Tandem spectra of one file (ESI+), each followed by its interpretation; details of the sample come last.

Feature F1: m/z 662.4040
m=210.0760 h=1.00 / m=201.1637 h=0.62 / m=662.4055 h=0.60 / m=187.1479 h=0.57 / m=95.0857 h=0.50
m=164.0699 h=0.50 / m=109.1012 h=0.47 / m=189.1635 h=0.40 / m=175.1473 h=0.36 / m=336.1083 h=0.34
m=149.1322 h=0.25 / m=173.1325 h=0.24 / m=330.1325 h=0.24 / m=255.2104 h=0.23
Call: Ranked ion formulas (unconfirmed): C40H56NO7+ 0.82. Under C40H56NO7+: fragments: 330.1325 C18H20NO5+, 255.2104 C19H27+, 210.0760 C10H12NO4+, 201.1637 C15H21+, 189.1635 C14H21+, 187.1479 C14H19+, 175.1473 C13H19+, 173.1325 C13H17+, 164.0699 C9H10NO2+, 149.1322 C11H17+, 109.1012 C8H13+, 95.0857 C7H11+. Eluted at 6.2 min.

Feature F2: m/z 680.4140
m=210.0756 h=1.00 = C10H12NO4+ / m=201.1633 h=0.63 = C15H21+ / m=662.4033 h=0.50 = C40H56NO7+ (loss of H2O) / m=164.0701 h=0.45 = C9H10NO2+ / m=187.1477 h=0.42 = C14H19+
m=175.1477 h=0.39 = C13H19+ / m=109.1012 h=0.39 = C8H13+ / m=336.1070 h=0.31 = C16H18NO7+ / m=229.1945 h=0.28 = C17H25+ / m=95.0858 h=0.28 = C7H11+
m=189.1633 h=0.28 = C14H21+ / m=366.1540 h=0.26 = C18H24NO7+ / m=149.1322 h=0.23 = C11H17+ / m=161.1321 h=0.22 = C12H17+
Call: Tentative composition C40H58NO8+. Eluted at 6.2 min.

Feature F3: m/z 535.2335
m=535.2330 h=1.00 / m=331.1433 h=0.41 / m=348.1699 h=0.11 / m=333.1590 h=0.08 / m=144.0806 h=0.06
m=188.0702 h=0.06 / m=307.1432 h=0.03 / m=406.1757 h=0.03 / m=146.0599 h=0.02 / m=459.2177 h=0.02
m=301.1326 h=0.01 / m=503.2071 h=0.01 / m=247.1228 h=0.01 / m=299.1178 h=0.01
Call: Fragments with one fitting formula: 144.0806 C10H10N+. Ranked ion formulas (unconfirmed): C32H31N4O4+ 0.35. Eluted at 6.2 min.

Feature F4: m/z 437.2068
m=437.2062 h=1.00 = precursor / m=363.1330 h=0.41 = C21H19N2O4+ (loss of C4H10O) / m=335.1382 h=0.34 = C20H19N2O3+ / m=248.1302 h=0.18 = C17H16N2+• / m=280.1201 h=0.08 = C17H16N2O2+•
m=303.1124 h=0.03 = C19H15N2O2+ / m=336.1457 h=0.03 / m=275.1167 h=0.02 = C18H15N2O+ / m=276.1254 h=0.02 / m=277.1330 h=0.02 = C18H17N2O+
m=247.1228 h=0.02 = C17H15N2+ / m=291.1125 h=0.02 / m=263.1174 h=0.01 / m=337.1541 h=0.01
Call: The ion is C25H29N2O5+. This scan alone may not settle the call. Eluted at 6.3 min.

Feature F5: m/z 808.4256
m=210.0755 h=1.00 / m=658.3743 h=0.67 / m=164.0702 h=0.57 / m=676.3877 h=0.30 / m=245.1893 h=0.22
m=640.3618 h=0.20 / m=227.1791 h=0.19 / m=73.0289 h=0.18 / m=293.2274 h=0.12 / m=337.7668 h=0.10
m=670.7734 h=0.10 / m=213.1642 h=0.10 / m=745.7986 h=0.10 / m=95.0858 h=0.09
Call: Fragments with one fitting formula: 95.0858 C7H11+. Eluted at 6.3 min.

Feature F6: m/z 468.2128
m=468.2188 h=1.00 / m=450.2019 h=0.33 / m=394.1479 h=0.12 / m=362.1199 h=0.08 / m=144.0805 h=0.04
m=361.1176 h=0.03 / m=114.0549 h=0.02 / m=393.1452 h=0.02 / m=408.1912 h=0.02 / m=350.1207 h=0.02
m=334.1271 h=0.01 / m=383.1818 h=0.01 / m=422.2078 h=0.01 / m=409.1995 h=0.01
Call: Neutral losses: H2O to 450.2019. Fragments with one fitting formula: 144.0805 C10H10N+, 114.0549 C5H8NO2+. Eluted at 6.4 min.

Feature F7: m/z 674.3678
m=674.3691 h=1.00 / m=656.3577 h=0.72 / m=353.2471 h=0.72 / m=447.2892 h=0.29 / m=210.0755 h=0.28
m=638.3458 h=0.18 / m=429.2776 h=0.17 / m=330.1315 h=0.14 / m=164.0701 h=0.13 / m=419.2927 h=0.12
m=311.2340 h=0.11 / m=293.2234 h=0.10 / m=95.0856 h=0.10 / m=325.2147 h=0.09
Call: Neutral losses: H2O to 656.3577, 2 H2O to 638.3458. Fragments with one fitting formula: 95.0856 C7H11+. Eluted at 6.4 min.

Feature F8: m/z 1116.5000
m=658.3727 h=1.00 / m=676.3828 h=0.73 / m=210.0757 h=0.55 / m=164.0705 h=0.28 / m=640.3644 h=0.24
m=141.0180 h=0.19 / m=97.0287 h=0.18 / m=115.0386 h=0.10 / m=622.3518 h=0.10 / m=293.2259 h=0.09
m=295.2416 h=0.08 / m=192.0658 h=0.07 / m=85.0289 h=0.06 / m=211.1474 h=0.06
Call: Fragments with one fitting formula: 141.0180 C6H5O4+, 115.0386 C5H7O3+, 97.0287 C5H5O2+. Eluted at 6.4 min.

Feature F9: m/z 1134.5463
m=660.3870 h=1.00 / m=678.3973 h=0.52 / m=210.0755 h=0.42 = C10H12NO4+ / m=164.0701 h=0.19 = C9H10NO2+ / m=642.3760 h=0.18 = C38H53NNaO6+
m=145.0490 h=0.10 = C6H9O4+ / m=297.2569 h=0.08 = C22H33+ / m=624.3651 h=0.08 = C38H51NNaO5+ / m=364.1395 h=0.07 = C18H22NO7+ / m=294.0972 h=0.06 = C14H16NO6+
m=97.0285 h=0.06 = C5H5O2+ / m=115.0388 h=0.06 = C5H7O3+ / m=85.0285 h=0.05 = C4H5O2+ / m=213.1638 h=0.05 = C16H21+
Call: Tentative composition C55H85NNaO22+. This ion alone may not settle the call. Eluted at 6.5 min.

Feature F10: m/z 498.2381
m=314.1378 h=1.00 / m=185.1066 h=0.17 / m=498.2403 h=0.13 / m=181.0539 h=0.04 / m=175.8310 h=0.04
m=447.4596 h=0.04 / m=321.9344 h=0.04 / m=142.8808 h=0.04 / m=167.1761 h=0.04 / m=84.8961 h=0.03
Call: Ranked ion formulas (unconfirmed): C30H32N3O4+ 0.31. Eluted at 6.5 min.

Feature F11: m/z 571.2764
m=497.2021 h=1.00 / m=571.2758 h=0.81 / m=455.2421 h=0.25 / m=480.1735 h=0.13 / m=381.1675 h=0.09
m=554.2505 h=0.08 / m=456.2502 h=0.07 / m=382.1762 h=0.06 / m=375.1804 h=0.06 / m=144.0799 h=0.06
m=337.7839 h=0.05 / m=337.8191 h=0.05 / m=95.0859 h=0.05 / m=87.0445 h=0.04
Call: Ranked ion formulas (unconfirmed): C29H39N4O8+ 0.31. Eluted at 6.5 min.

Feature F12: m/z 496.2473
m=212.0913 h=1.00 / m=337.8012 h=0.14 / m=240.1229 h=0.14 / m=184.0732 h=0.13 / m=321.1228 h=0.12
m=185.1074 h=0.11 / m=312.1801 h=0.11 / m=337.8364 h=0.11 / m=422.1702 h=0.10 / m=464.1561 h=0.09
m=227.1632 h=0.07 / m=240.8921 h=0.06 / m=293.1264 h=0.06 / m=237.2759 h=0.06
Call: Ranked ion formulas (unconfirmed): C24H38N3O6S+ 0.16. Eluted at 6.5 min.

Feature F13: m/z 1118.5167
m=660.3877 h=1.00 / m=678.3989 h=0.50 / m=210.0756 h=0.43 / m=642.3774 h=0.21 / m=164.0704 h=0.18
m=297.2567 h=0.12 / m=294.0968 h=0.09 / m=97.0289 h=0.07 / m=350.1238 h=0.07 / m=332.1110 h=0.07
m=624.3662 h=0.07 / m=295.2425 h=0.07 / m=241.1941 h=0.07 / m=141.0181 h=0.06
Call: Fragments with one fitting formula: 141.0181 C6H5O4+. Eluted at 6.6 min.

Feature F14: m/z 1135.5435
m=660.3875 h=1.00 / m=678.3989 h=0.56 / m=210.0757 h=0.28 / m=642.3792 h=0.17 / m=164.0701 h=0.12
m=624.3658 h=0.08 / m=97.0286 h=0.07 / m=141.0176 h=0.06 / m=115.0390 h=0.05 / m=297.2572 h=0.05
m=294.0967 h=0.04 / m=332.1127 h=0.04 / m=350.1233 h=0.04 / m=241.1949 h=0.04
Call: Fragments with one fitting formula: 115.0390 C5H7O3+, 97.0286 C5H5O2+. Eluted at 6.6 min.

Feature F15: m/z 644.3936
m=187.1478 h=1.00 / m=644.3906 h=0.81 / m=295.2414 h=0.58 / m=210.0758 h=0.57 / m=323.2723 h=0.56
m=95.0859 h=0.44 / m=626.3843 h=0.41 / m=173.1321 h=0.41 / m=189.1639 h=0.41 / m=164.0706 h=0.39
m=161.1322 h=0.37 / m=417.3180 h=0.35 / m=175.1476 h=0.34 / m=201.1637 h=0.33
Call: Ranked ion formulas (unconfirmed): C40H54NO6+ 0.81. Under C40H54NO6+: main product ions: 626.3843 C40H52NO5+, 323.2723 C24H35+, 295.2414 C22H31+, 210.0758 C10H12NO4+, 201.1637 C15H21+, 189.1639 C14H21+, 187.1478 C14H19+, 175.1476 C13H19+, 173.1321 C13H17+, 164.0706 C9H10NO2+, 161.1322 C12H17+, 95.0859 C7H11+. Eluted at 6.6 min.

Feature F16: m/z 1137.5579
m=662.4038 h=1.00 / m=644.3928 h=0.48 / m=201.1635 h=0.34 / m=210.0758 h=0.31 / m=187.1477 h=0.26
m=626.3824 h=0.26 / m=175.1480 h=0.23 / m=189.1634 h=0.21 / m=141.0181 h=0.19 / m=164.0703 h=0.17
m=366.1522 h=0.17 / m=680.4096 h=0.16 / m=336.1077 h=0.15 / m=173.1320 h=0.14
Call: Fragments with one fitting formula: 173.1320 C13H17+, 141.0181 C6H5O4+. Eluted at 6.6 min.

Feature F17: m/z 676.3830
m=210.0757 h=1.00 = C10H12NO4+ / m=164.0702 h=0.62 = C9H10NO2+ / m=658.3721 h=0.30 = C40H52NO7+ (loss of H2O) / m=245.1897 h=0.21 = C17H25O+ / m=676.3826 h=0.18 = precursor
m=311.2359 h=0.18 = C22H31O+ / m=640.3597 h=0.15 / m=227.1788 h=0.12 = C17H23+ / m=192.0650 h=0.12 = C10H10NO3+ / m=293.2253 h=0.08 = C22H29+
m=215.1790 h=0.07 = C16H23+ / m=185.1322 h=0.07 = C14H17+ / m=95.0859 h=0.06 = C7H11+ / m=213.1639 h=0.06 = C16H21+
Call: Tentative composition C40H54NO8+. Eluted at 6.6 min.

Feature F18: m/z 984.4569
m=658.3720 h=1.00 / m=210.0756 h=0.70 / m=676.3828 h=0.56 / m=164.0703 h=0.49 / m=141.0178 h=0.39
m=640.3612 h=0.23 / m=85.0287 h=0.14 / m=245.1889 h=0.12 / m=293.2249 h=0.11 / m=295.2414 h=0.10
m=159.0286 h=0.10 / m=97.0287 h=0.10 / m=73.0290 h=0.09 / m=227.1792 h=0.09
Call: Fragments with one fitting formula: 159.0286 C6H7O5+, 141.0178 C6H5O4+, 97.0287 C5H5O2+, 85.0287 C4H5O2+. Eluted at 6.6 min.

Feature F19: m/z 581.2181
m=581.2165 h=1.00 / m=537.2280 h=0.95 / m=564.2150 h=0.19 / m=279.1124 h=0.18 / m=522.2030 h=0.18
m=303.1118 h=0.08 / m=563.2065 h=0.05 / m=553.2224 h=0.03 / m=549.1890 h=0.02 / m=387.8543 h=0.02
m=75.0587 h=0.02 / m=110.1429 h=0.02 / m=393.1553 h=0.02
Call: Neutral losses: CO2 to 537.2280. Ranked ion formulas (unconfirmed): C36H29N4O4+ 0.19. Eluted at 6.7 min.

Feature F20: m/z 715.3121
m=435.1906 h=1.00 = C25H27N2O5+ / m=715.3108 h=0.86 = precursor / m=349.1539 h=0.73 = C21H21N2O3+ / m=613.2798 h=0.15 = C38H37N4O4+ / m=281.1277 h=0.13 = C17H17N2O2+
m=263.1180 h=0.06 = C17H15N2O+ / m=683.2814 h=0.06 / m=587.2657 h=0.06 / m=237.1022 h=0.04 / m=221.1062 h=0.03
m=279.1117 h=0.03 / m=443.1964 h=0.02 / m=209.1069 h=0.02 / m=417.1816 h=0.02
Call: Tentative composition C42H43N4O7+. Eluted at 6.7 min.
Ranked candidates for C42H42N4O7 [M+H]+: COC(=O)C1=COC(C)C2Cn3ccc4c5ccccc5nc-4c3C(C3OC(C)C4C(=O)N5CCc6c([nH]c7ccccc67)C5CC4C3C(=O)OC)C12 (in silico) (0.09); COC(=O)C1=COC(C)C2Cn3ccc4c5ccccc5nc-4c3C(C3OC(C)C4CN5C=Cc6c([nH]c7cc(O)ccc67)C5CC4C3C(=O)OC)C12 (in silico) (0.04); other (0.87)

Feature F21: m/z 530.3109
m=530.3098 h=1.00 = precursor / m=382.1633 h=0.58 / m=354.2062 h=0.39 = C22H28NO3+ / m=424.2107 h=0.29 / m=456.2374 h=0.28 = C26H34NO6+ (loss of C4H10O)
m=312.1567 h=0.25 = C16H24O6+• / m=368.1498 h=0.14 / m=498.2787 h=0.11 / m=108.0808 h=0.08 = C7H10N+ / m=340.1532 h=0.08 = C20H22NO4+
m=358.1635 h=0.06 = C20H24NO5+ / m=442.2235 h=0.06 / m=400.2171 h=0.05 / m=400.1711 h=0.05
Call: C30H44NO7+; most likely C30H43NO7 as [M+H]+. No structure assigned. Likely class: Benzene and substituted derivatives. This scan alone may not settle the call. Eluted at 6.8 min.

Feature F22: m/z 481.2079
m=481.2074 h=1.00 = precursor / m=464.1809 h=0.23 = C25H26N3O6+ (loss of NH3) / m=365.1729 h=0.12 = C21H23N3O3+• / m=366.1808 h=0.11 = C21H24N3O3+ / m=145.0606 h=0.07 = C5H9N2O3+
m=392.1963 h=0.05 = C23H26N3O3+ (loss of C2H3NO3) / m=377.1967 h=0.04 = C22H25N4O2+ / m=390.1439 h=0.03 = C22H20N3O4+ (loss of C3H9NO2) / m=360.1696 h=0.03 = C22H22N3O2+ / m=378.1801 h=0.02 = C22H24N3O3+
m=267.1131 h=0.02 = C16H15N2O2+ / m=437.2173 h=0.02 = C24H29N4O4+ (loss of CO2) / m=253.1172 h=0.02 = C12H17N2O4+ / m=128.0342 h=0.01 = C5H6NO3+
Call: C25H29N4O6+; most likely C25H28N4O6 as [M+H]+. No structure assigned. Eluted at 6.9 min.

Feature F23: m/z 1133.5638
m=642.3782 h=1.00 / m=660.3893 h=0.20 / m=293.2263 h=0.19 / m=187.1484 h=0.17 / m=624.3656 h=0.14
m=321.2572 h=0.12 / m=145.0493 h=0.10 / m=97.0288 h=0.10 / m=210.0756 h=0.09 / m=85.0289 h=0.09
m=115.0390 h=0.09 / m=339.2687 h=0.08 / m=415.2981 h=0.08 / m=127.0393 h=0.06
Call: Fragments with one fitting formula: 145.0493 C6H9O4+, 127.0393 C6H7O3+, 115.0390 C5H7O3+. Eluted at 6.9 min.

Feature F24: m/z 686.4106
m=686.4096 h=1.00 = precursor / m=506.3471 h=0.94 = C29H48NO6+ / m=524.3578 h=0.65 = C29H50NO7+ / m=165.0545 h=0.45 = C9H9O3+ / m=404.3197 h=0.38
m=60.0451 h=0.32 = C2H6NO+ / m=270.1336 h=0.30 = C13H20NO5+ / m=298.2738 h=0.26 = C18H36NO2+ / m=474.3193 h=0.20 / m=422.2902 h=0.17 = C24H40NO5+
m=252.1235 h=0.10 = C13H18NO4+ / m=124.0393 h=0.10 = C6H6NO2+ / m=88.0760 h=0.10 = C4H10NO+ / m=342.2994 h=0.10 = C20H40NO3+
Call: Tentative composition C35H60NO12+. Eluted at 6.9 min.

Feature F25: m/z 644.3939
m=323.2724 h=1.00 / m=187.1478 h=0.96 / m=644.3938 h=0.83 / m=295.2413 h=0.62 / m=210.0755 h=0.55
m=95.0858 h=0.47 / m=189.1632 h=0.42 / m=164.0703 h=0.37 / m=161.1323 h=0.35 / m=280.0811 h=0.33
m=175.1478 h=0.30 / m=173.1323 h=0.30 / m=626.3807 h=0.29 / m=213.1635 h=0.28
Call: Ranked ion formulas (unconfirmed): C40H54NO6+ 0.85. Under C40H54NO6+: fragment formulas: 323.2724 C24H35+, 295.2413 C22H31+, 280.0811 C13H14NO6+, 213.1635 C16H21+, 210.0755 C10H12NO4+, 189.1632 C14H21+, 187.1478 C14H19+, 175.1478 C13H19+, 173.1323 C13H17+, 164.0703 C9H10NO2+, 161.1323 C12H17+, 95.0858 C7H11+. Eluted at 7.0 min.

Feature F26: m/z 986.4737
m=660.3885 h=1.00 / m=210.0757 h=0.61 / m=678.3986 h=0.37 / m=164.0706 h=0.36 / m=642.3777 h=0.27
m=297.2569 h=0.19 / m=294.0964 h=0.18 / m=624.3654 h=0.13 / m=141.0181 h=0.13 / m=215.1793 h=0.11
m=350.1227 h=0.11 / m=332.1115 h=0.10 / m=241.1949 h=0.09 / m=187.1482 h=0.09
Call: Fragments with one fitting formula: 141.0181 C6H5O4+. Eluted at 7.0 min.

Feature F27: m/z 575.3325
m=251.1273 h=1.00 = C14H19O4+ / m=368.2416 h=0.22 = C20H34NO5+ / m=325.1999 h=0.12 = C18H29O5+ / m=294.1680 h=0.10 / m=501.2586 h=0.06 = C27H37N2O7+ (loss of C4H10O)
m=575.3301 h=0.05 = precursor / m=163.0393 h=0.05 = C9H7O3+ / m=195.0646 h=0.05 = C10H11O4+ / m=219.1015 h=0.04 / m=237.1121 h=0.03
m=181.0489 h=0.03 / m=293.1745 h=0.02 / m=109.1015 h=0.02 / m=266.1732 h=0.02
Call: Tentative composition C31H47N2O8+. Eluted at 7.0 min.
Ranked candidates for C31H46N2O8 [M+H]+: CCCC(=NCC(C)N=C(CCC)C1=C(O)C(C(=O)OC)C(C)(C)CC1=O)C1=C(O)C(C(=O)OC)C(C)(C)CC1=O (0.38); CCCC(=NCC(C)N=C(CCC)C1=C(O)CC(C)(C)C(C(=O)OC)C1=O)C1=C(O)CC(C)(C)C(C(=O)OC)C1=O (0.04); CCCC(NCC(C)NC(CCC)=C1C(=O)CC(C)(C)C(C(=O)OC)=C1O)=C1C(=O)CC(C)(C)C(C(=O)OC)=C1O (0.03); other (0.55)

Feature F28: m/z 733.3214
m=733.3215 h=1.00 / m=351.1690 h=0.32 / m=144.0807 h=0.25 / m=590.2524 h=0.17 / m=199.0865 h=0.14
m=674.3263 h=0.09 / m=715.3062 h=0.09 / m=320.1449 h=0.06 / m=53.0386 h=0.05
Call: Fragments with one fitting formula: 144.0807 C10H10N+, 53.0386 C4H5+. Eluted at 7.0 min.

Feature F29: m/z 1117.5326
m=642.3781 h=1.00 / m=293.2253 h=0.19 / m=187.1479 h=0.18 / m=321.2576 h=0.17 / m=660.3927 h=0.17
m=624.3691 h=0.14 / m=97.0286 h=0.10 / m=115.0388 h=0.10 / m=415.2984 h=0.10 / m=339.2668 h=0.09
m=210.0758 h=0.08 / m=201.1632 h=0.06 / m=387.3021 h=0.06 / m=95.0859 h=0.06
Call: Fragments with one fitting formula: 115.0388 C5H7O3+, 97.0286 C5H5O2+. Eluted at 7.1 min.

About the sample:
Organism: Phyla scaberrima
MS platform: Orbitrap Fusion
Study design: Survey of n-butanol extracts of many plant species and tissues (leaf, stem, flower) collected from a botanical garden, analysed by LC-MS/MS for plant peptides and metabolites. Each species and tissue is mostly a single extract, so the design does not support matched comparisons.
Setting: botanical garden, adult live plants
Material: stem
Study: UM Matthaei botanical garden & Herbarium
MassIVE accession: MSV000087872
